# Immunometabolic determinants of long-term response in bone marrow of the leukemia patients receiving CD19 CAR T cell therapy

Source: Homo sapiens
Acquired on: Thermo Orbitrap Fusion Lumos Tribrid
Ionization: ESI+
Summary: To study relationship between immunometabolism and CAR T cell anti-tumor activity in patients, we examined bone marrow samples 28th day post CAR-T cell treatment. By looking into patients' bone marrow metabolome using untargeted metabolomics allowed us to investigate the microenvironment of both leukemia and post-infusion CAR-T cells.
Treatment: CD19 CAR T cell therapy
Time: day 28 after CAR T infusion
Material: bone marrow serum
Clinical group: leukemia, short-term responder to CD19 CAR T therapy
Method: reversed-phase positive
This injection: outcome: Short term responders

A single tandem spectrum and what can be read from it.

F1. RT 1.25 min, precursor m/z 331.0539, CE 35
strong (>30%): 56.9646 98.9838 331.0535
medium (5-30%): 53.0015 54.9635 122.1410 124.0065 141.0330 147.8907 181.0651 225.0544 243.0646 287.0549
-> The ion is C10H16KN2O8+. This ion alone may not settle the call.
